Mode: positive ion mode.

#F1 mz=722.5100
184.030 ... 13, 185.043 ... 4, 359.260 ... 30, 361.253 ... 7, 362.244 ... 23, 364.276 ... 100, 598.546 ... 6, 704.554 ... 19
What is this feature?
Tentative composition C41H73NO7P+. Elutes at 2318 s.

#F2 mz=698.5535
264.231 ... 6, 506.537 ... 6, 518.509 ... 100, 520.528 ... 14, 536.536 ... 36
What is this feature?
Tentative composition C40H76NO8+. A better scan would help confirm this. Elutes at 2236 s.

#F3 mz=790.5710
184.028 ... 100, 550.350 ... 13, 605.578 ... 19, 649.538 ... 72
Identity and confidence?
Tentative composition C46H81NO7P+. A better scan would help confirm this. Elutes at 2379 s.

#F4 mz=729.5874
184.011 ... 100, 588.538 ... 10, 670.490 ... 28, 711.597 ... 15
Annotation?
Tentative composition C41H82N2O6P+. A better scan would help confirm this. Elutes at 2267 s.

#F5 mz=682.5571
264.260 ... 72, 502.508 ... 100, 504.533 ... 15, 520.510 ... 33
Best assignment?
Reads as inorganic or metal-containing ion. A better scan would help confirm this. Elutes at 2309 s.

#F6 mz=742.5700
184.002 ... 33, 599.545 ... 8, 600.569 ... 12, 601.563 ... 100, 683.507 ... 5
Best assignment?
Tentative composition C42H81NO7P+. Elutes at 2360 s.

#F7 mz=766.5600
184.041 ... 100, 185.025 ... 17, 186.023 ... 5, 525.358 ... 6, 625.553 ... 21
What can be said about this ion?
Tentative composition C44H79NO7P+. What was isolated is the M+2 isotope of that ion. Elutes at 2255 s.

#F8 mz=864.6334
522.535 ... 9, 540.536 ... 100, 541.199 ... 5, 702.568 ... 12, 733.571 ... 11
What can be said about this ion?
Tentative composition C46H90NO13+. A better scan would help confirm this. Elutes at 2304 s.

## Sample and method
Organism: Homo sapiens
Acquired on: LTQ Orbitrap Velos
Preparation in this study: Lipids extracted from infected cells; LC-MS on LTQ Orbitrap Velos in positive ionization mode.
Material: cells
Dose: MOI 5
Treatment: icSARS-CoV delta ORF6 mutant infection
Time: 36 h post-infection
Method: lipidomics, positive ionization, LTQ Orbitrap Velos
Strain: 2B4
Project: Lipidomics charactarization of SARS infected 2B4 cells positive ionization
